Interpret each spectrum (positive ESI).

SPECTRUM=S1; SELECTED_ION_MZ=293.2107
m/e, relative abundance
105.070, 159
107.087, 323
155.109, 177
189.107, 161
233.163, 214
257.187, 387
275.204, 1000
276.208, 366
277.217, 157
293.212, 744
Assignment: Ion formula C18H29O3+; adduct and structure open. It comes off at 4.0 min.

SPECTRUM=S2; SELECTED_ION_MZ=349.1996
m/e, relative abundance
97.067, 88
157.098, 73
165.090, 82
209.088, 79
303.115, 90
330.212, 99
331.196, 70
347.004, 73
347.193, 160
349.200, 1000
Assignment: Best ion formula, uncertain: C20H29O5+. A better scan would help confirm this. It comes off at 4.1 min.

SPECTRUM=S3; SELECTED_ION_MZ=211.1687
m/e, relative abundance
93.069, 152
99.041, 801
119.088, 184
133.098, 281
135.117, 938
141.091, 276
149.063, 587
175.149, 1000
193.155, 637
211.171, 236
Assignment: Ion formula C13H23O2+; adduct and structure open. A better scan would help confirm this. It comes off at 3.9 min.

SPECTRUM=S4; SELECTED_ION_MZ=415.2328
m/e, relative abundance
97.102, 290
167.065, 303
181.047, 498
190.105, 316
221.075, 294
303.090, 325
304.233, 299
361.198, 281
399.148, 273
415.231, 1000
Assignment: Best ion formula, uncertain: C21H35O8+. Another ion of the same compound would help confirm this. Much of the strong signal is not assigned to this ion. It comes off at 4.3 min.

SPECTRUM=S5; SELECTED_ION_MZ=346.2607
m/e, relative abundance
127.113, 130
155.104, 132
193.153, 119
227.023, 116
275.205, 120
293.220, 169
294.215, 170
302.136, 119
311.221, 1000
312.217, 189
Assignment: Best ion formula, uncertain: C18H36NO5+. A better scan would help confirm this. It comes off at 3.8 min.
Annotated peaks: 311.221: C18H31O4+ | 312.217: C17H30NO4+

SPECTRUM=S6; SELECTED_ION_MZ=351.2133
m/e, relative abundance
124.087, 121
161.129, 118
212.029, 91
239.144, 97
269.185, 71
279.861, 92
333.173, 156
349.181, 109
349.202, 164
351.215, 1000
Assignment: Best ion formula, uncertain: C20H31O5+. A better scan would help confirm this. It comes off at 4.3 min.

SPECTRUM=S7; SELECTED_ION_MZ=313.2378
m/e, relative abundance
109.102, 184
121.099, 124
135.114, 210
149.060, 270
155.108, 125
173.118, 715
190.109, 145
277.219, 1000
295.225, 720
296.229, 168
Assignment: Best ion formula, uncertain: C18H33O4+. It comes off at 4.2 min.
Annotated peaks: 109.102: C8H13+ | 149.060: C9H9O2+ | 173.118: C9H17O3+ | 295.225: C18H31O3+

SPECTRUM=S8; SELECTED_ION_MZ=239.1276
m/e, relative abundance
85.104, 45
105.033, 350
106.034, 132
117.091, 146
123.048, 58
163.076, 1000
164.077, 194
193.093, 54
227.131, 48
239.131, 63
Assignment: C13H19O4+; most likely C13H18O4 as [M+H]+. No structure assigned. Likely class: Benzene and substituted derivatives. A better scan would help confirm this. It comes off at 4.1 min.
Annotated peaks: 105.033: C7H5O+ | 117.091: C6H13O2+ | 163.076: C10H11O2+
Ranked candidates for C13H18O4 [M+H]+: 1-(2-hydroxypropoxy)propan-2-yl benzoate, CC(O)COCC(C)OC(=O)c1ccccc1 (17%) | 1-(1-hydroxypropan-2-yloxy)propan-2-yl benzoate, CC(CO)OCC(C)OC(=O)c1ccccc1 (8%) | 2-(2-hydroxypropoxy)propyl benzoate, CC(O)COC(C)COC(=O)c1ccccc1 (8%) | 3-(3-hydroxypropoxy)propyl benzoate, O=C(OCCCOCCCO)c1ccccc1 (5%) | 2-(1-hydroxypropan-2-yloxy)propyl benzoate, CC(CO)OC(C)COC(=O)c1ccccc1 (4%) | other (58%)

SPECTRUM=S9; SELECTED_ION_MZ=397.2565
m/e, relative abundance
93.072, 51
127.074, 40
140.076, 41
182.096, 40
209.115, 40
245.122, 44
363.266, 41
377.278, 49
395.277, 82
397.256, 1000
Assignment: Best ion formula, uncertain: C20H38NaO6+. Another ion of the same compound would help confirm this. It comes off at 4.2 min.

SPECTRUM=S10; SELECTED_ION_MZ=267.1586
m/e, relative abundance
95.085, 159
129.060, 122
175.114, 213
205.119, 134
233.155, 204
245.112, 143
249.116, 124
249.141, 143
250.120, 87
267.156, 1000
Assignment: Best ion formula, uncertain: C15H23O4+. It comes off at 4.1 min.

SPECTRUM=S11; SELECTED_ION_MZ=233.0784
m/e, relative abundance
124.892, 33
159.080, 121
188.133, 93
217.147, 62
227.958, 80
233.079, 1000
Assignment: Ion formula C11H14NaO4+; adduct and structure open. A better scan would help confirm this. It comes off at 3.9 min.

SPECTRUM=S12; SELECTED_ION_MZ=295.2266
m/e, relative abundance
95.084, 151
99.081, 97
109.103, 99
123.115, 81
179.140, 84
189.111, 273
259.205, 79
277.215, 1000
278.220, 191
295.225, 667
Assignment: Probably FA 18:3;O, C18H30O3, as [M+H]+. A better scan would help confirm this. It comes off at 4.1 min.
Annotated peaks: 99.081: C6H11O+ | 259.205: C18H27O+ | 277.215: C18H29O2+ | 295.225: precursor

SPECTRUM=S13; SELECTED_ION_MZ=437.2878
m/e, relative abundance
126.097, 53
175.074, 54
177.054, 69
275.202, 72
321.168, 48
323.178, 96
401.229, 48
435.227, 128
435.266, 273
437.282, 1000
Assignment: No formula scored well. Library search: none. It comes off at 4.0 min.

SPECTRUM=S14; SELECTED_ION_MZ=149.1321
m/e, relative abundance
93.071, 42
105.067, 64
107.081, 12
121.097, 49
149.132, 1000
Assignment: Ion formula C11H17+; adduct and structure open. A better scan would help confirm this. It comes off at 4.2 min.

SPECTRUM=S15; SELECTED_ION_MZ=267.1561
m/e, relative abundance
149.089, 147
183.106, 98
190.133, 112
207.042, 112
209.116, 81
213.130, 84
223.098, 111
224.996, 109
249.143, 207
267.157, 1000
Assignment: Ion formula C15H23O4+; adduct and structure open. A better scan would help confirm this. It comes off at 3.9 min.

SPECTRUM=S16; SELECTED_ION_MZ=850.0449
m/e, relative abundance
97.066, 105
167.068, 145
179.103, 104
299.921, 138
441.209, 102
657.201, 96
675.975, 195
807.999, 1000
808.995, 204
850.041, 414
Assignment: Neutral losses: C3H6 to 807.999. Small ions: 97.066 C6H9O+. No formula scored well. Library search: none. It comes off at 3.8 min.

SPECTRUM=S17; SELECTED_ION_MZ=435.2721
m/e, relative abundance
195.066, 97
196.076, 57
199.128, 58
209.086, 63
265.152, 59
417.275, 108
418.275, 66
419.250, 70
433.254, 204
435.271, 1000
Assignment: Best ion formula, uncertain: C25H39O6+. A better scan would help confirm this. It comes off at 4.2 min.

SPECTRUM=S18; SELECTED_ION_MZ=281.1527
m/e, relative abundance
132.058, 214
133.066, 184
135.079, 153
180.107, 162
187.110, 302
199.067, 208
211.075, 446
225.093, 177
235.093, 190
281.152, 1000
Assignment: Best ion formula, uncertain: C19H21O2+. Much of the strong signal is not assigned to this ion. It comes off at 3.8 min.

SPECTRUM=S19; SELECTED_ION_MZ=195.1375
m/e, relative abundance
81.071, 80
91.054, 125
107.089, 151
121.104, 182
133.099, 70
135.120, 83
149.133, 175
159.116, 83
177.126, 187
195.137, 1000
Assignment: Ion formula C12H19O2+; adduct and structure open. A better scan would help confirm this. It comes off at 4.1 min.
Annotated peaks: 81.071: C6H9+ | 91.054: C7H7+ | 149.133: C11H17+ | 159.116: C12H15+ | 177.126: C12H17O+ | 195.137: precursor

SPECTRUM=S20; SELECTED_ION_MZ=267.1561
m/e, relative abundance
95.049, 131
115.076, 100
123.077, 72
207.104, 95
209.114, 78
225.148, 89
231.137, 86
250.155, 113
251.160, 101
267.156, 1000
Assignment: Best ion formula, uncertain: C13H24NaO4+. It comes off at 4.3 min.
Annotated peaks: 95.049: C6H7O+ | 115.076: C6H11O2+ | 123.077: C6H12NaO+ | 209.114: C10H18NaO3+ | 225.148: C13H21O3+ | 267.156: precursor

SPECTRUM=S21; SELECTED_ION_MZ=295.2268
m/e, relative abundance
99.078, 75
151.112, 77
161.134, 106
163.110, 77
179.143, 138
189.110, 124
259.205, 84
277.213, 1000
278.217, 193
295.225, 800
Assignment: Ion formula C18H31O3+; adduct and structure open. A better scan would help confirm this. It comes off at 4.2 min.

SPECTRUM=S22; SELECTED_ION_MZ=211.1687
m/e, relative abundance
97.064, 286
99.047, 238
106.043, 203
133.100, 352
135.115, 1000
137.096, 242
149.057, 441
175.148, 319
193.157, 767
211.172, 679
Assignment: Neutral losses: H2O to 193.157, 2 H2O to 175.148. No formula scored well. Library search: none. It comes off at 3.9 min.

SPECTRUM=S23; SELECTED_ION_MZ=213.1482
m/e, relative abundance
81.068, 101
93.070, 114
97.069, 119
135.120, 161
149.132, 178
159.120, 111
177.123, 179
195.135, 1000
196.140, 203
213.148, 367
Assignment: Ion formula C12H21O3+; adduct and structure open. A better scan would help confirm this. It comes off at 4.1 min.

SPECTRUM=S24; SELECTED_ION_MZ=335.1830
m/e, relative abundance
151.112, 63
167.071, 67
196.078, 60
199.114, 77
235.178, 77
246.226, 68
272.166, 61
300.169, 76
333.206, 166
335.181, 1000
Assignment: Best ion formula, uncertain: C17H28NaO5+. A better scan would help confirm this. It comes off at 3.8 min.

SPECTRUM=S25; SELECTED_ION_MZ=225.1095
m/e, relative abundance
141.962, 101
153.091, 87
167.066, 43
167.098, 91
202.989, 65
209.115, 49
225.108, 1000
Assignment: Best ion formula, uncertain: C10H18NaO4+. A better scan would help confirm this. It comes off at 3.8 min.

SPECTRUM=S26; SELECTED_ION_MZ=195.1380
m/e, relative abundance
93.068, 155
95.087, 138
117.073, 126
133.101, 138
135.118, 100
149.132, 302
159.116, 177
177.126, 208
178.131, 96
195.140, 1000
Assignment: Neutral losses: 2 H2O to 159.116, CH2O2 to 149.132, C2H4O2 to 135.118. Ranked ion formulas (unconfirmed): C12H19O2+, score 0.80. If C12H19O2+: peaks explained: 177.126 C12H17O+, 159.116 C12H15+, 149.132 C11H17+, 133.101 C10H13+. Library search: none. It comes off at 4.2 min.

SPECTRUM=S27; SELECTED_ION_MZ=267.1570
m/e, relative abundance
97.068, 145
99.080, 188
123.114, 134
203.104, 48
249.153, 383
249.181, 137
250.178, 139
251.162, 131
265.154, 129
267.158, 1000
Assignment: Best ion formula, uncertain: C15H23O4+. A better scan would help confirm this. It comes off at 4.3 min.

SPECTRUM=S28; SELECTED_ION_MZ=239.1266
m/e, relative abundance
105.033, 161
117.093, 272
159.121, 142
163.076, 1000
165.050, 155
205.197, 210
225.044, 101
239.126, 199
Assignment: C13H19O4+; most likely C13H18O4 as [M+H]+. No structure assigned. Likely class: Benzene and substituted derivatives. A better scan would help confirm this. It comes off at 4.0 min.
Annotated peaks: 105.033: C7H5O+ | 163.076: C10H11O2+ | 239.126: precursor

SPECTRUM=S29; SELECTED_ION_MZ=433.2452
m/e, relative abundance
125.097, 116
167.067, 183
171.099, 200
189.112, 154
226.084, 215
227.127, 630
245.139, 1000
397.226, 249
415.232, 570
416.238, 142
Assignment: Best ion formula, uncertain: C21H37O9+. It comes off at 4.3 min.
Annotated peaks: 189.112: C9H17O4+ | 227.127: C12H19O4+ | 245.139: C12H21O5+ | 415.232: C21H35O8+

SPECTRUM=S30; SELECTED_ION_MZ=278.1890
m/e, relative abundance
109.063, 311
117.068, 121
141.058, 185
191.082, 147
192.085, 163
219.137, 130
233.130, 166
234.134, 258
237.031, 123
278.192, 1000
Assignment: Ion formula C20H24N+; adduct and structure open. A better scan would help confirm this. It comes off at 4.2 min.

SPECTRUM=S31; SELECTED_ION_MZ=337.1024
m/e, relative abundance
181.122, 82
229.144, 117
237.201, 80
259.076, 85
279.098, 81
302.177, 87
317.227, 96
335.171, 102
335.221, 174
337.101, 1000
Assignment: Best ion formula, uncertain: C18H18NaO5+. Another ion of the same compound would help confirm this. It comes off at 4.3 min.

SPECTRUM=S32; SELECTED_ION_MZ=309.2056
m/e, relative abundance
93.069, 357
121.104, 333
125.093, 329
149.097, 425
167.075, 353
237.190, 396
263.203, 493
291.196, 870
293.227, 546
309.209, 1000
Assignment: Neutral losses: H2O to 291.196. Small ions: 149.097 C10H13O+. No formula scored well. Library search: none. It comes off at 4.1 min.

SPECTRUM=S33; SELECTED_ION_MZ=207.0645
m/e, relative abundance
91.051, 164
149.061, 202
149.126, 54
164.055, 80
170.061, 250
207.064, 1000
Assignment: Best ion formula, uncertain: C11H11O4+. It comes off at 4.4 min.

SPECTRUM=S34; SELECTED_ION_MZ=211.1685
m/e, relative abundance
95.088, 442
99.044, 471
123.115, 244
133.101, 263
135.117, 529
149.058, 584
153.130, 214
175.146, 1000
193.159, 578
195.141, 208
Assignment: Best ion formula, uncertain: C13H23O2+. It comes off at 3.9 min.

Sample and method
Organism or sample type: Homo sapiens
MS platform: maXis
Preparation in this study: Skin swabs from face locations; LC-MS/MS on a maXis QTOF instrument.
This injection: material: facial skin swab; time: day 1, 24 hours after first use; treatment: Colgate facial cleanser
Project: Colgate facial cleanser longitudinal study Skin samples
